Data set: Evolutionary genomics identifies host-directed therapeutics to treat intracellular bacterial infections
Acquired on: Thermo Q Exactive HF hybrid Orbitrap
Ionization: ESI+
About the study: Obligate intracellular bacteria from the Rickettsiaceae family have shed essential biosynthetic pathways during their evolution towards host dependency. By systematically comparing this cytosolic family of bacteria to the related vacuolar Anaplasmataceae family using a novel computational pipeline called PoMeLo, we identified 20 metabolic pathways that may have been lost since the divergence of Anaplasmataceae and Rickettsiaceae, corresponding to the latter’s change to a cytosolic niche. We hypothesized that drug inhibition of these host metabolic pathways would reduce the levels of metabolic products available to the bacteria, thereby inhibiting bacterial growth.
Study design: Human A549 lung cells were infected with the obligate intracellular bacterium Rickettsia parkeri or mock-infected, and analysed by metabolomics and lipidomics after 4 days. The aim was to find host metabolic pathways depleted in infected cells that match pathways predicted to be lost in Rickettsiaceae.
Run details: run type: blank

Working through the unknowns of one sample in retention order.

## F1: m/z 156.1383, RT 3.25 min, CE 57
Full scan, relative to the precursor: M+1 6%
58.065 (int. 100) C3H8N+ (C6H10O lost)
83.049 (int. 6) C5H7O+ (C4H11N lost)
156.138 (int. 15) C9H18NO+ precursor
[M+H]+ of C9H17NO, probably Triacetonamine, CC1(C)CC(=O)CC(C)(C)N1. Likely class: Piperidines.
Structure candidates for C9H17NO [M+H]+, most likely first: 0.85 Triacetonamine, CC1(C)CC(=O)CC(C)(C)N1; 0.15 none of these

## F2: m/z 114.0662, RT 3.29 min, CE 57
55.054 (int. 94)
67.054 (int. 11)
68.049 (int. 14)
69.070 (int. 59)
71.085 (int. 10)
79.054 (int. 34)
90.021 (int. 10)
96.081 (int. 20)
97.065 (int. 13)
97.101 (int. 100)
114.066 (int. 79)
Tentative composition C4H8N3O+. The spectrum may be mixed.

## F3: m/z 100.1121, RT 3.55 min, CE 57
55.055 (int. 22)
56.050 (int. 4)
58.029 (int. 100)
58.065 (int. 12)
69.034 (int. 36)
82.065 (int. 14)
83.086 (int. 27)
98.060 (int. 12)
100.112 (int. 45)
Likely formula C6H13N ([M+H]+, ion C6H14N+). The spectrum may be mixed.

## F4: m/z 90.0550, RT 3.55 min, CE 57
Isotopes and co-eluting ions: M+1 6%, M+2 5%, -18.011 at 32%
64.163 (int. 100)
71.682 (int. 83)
Ion formula C3H8NO2+; adduct and structure open. Possibly formed in the source. Some main peaks are unassigned, so the spectrum may be mixed.

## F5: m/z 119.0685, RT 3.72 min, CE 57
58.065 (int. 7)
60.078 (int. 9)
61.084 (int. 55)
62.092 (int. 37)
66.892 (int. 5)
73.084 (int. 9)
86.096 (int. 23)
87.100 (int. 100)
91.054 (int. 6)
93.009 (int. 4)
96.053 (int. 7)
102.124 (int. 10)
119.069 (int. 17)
Ion formula C8H8N+; adduct and structure open. What was isolated is the M+1 isotope of that ion. The spectrum may be mixed.

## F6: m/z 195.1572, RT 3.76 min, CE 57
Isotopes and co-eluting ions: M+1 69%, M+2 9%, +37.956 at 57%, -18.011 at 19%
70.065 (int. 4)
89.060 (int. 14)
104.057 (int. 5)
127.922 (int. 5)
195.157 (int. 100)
Ion formula C12H20NO+; adduct and structure open. What was isolated is the M+1 isotope of that ion.

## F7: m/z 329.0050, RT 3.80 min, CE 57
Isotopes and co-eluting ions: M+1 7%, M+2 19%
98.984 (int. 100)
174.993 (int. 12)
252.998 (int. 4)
Tentative composition C9H19Cl3O4P+. Likely class: Organic phosphoric acids and derivatives. What was isolated is the M+2 isotope of that ion.

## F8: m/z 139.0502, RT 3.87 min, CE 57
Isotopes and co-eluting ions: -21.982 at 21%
55.647 (int. 12)
69.653 (int. 11)
93.045 (int. 48) C5H5N2+ (CH2O2 lost)
121.039 (int. 89) C6H5N2O+ (H2O lost)
139.051 (int. 100) C6H7N2O2+ precursor
Tentatively Urocanic acid, O=C(O)C=Cc1cnc[nH]1 (C6H6N2O2, [M+H]+).
Structure candidates for C6H6N2O2 [M+H]+, most likely first: 0.56 Urocanic acid, O=C(O)C=Cc1cnc[nH]1; 0.08 1H-1,4-diazepine-2-carboxylic acid, O=C(O)C1=CN=CC=CN1; 0.36 none of these

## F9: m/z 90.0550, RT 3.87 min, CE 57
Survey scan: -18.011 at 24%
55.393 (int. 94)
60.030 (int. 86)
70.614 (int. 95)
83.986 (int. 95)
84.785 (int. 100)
Tentative composition C3H8NO2+. Possibly formed in the source. Some main peaks are unassigned, so the spectrum may be mixed.

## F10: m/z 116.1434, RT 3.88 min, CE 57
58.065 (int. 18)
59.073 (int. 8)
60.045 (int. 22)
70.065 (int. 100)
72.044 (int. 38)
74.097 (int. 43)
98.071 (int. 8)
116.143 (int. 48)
Tentative composition C7H18N+. The spectrum may be mixed.

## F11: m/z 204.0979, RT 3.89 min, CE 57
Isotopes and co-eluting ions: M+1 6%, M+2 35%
72.044 (int. 21) C3H6NO+ (C4H8N2O3 lost)
73.028 (int. 59) C3H5O2+ (C4H9N3O2 lost)
90.055 (int. 21) C3H8NO2+ (C4H6N2O2 lost)
94.051 (int. 5) C2H8NO3+ (C5H6N2O lost)
112.060 (int. 5)
132.077 (int. 11) C4H10N3O2+ (C3H4O2 lost)
134.871 (int. 5)
204.098 (int. 100) C7H14N3O4+ precursor
Tentative composition C7H14N3O4+.

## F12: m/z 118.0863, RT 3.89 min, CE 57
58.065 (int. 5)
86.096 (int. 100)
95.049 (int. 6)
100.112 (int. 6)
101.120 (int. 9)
Ion formula C5H12NO2+; adduct and structure open. The spectrum may be mixed.

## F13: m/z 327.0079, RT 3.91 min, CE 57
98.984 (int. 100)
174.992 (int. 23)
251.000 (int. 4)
Tentative composition C9H19Cl3O4P+.
Structure candidates for C9H18Cl3O4P [M+H]+, most likely first: 0.38 Tris(2-chloropropyl) phosphate, CC(Cl)COP(=O)(OCC(C)Cl)OCC(C)Cl; 0.17 Tris(1-chloro-2-propyl)phosphate, CC(CCl)OP(=O)(OC(C)CCl)OC(C)CCl; 0.06 bis(1-chloropropan-2-yl) 2-chloropropyl phosphate, CC(Cl)COP(=O)(OC(C)CCl)OC(C)CCl; 0.04 1-chloropropan-2-yl bis(2-chloropropyl) phosphate, CC(Cl)COP(=O)(OCC(C)Cl)OC(C)CCl; 0.04 Tris(3-chloropropyl) phosphate, O=P(OCCCCl)(OCCCCl)OCCCCl; 0.31 none of these

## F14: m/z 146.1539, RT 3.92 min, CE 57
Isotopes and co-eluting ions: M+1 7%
63.031 (int. 18)
64.927 (int. 25)
86.097 (int. 100) C5H12N+ (C3H8O lost)
146.154 (int. 96) C8H20NO+ precursor
Likely formula C8H19NO ([M+H]+, ion C8H20NO+). Likely class: Organonitrogen compounds.

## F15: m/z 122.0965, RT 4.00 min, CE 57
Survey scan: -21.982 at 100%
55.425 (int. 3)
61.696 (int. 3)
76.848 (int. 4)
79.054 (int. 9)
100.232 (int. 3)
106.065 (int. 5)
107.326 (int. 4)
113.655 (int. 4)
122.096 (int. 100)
Ion formula C8H12N+; adduct and structure open. This scan alone may not settle the call.

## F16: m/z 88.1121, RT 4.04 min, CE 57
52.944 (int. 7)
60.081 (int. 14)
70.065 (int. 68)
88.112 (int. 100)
Likely formula C5H13N ([M+H]+, ion C5H14N+). The spectrum may be mixed.

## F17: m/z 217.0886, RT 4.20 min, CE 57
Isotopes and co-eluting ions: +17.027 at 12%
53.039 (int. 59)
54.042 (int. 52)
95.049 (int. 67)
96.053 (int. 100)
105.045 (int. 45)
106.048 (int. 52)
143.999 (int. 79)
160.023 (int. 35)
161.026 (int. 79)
Likely magnesium adduct ion: MgC4H16N3O4Na+.

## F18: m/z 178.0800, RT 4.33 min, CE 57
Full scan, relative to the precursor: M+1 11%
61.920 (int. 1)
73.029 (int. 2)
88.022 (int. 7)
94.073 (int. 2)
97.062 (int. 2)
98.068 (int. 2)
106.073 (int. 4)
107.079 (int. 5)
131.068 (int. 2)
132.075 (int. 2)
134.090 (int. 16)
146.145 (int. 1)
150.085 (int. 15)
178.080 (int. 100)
Mass differences fit CO to 150.085, CO2 to 134.090, CH2O2 to 132.075. Formula: undetermined. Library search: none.

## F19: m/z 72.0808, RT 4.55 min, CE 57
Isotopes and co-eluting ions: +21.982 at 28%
54.199 (int. 9)
55.054 (int. 65) C4H7+ (NH3 lost)
57.057 (int. 25)
63.392 (int. 9)
67.057 (int. 8)
72.081 (int. 100) C4H10N+ precursor
Likely formula C4H9N ([M+H]+, ion C4H10N+).
Structure candidates for C4H9N [M+H]+, most likely first: 0.15 Pyrrolidine, C1CCNC1; 0.85 none of these

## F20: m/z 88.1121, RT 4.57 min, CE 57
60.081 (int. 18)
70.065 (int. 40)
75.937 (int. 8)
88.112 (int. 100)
Likely formula C5H13N ([M+H]+, ion C5H14N+). The spectrum may be mixed.

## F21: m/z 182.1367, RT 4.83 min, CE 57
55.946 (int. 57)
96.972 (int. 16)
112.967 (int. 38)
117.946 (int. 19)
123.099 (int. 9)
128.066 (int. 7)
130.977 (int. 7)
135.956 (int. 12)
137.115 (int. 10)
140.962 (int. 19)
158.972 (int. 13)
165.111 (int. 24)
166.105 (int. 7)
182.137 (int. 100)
Mass differences fit NH3 to 165.111. Formula: undetermined. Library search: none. The spectrum may be mixed.

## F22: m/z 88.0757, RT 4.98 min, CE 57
60.081 (int. 8) C3H10N+ (CO lost)
70.065 (int. 24) C4H8N+ (H2O lost)
88.076 (int. 100) C4H10NO+ precursor
Likely formula C4H9NO ([M+H]+, ion C4H10NO+). The spectrum may be mixed.
Structure candidates for C4H9NO [M+H]+, most likely first: 0.11 Isobutyramide, CC(C)C(N)=O; 0.04 Butyramide, CCCC(N)=O; 0.85 none of these

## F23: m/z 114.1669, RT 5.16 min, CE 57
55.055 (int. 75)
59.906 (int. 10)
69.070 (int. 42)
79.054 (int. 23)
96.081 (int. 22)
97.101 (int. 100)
Formula: undetermined. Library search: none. The spectrum may be mixed.

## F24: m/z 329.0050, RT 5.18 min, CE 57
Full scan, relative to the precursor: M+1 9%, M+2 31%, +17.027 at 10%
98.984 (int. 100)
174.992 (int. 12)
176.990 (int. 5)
Tentative composition C9H19Cl3O4P+. What was isolated is the M+2 isotope of that ion.

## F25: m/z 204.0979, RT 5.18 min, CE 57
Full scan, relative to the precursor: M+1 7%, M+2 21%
72.044 (int. 13) C3H6NO+ (C4H8N2O3 lost)
73.028 (int. 55) C3H5O2+ (C4H9N3O2 lost)
90.055 (int. 17) C3H8NO2+ (C4H6N2O2 lost)
132.077 (int. 13) C4H10N3O2+ (C3H4O2 lost)
132.834 (int. 6)
150.824 (int. 5)
204.098 (int. 100) C7H14N3O4+ precursor
Tentative composition C7H14N3O4+.

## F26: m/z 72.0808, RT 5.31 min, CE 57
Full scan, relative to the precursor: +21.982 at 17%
55.054 (int. 46) C4H7+ (NH3 lost)
57.058 (int. 15)
57.482 (int. 5)
59.402 (int. 6)
59.603 (int. 5)
72.081 (int. 100) C4H10N+ precursor
Ion formula C4H10N+; adduct and structure open.

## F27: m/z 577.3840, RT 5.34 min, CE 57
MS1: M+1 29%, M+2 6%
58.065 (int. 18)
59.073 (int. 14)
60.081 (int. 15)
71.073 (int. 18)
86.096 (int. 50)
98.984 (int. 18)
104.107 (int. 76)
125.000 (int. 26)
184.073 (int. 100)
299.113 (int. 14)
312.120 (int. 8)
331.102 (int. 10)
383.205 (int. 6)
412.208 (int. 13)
Low-mass fragments fit 104.107 C5H14NO+, 86.096 C5H12N+, 60.081 C3H10N+, 58.065 C3H8N+. Often a marker: 104.107 (choline); isomers are possible. Formula: undetermined. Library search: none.

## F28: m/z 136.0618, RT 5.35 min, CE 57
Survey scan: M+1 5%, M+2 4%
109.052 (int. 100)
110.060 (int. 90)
Tentative composition C5H6N5+.

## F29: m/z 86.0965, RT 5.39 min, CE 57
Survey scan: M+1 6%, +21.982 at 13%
69.070 (int. 11) C5H9+ (NH3 lost)
71.377 (int. 3)
81.555 (int. 2)
86.096 (int. 100) C5H12N+ precursor
Ion formula C5H12N+; adduct and structure open. This scan alone may not settle the call.
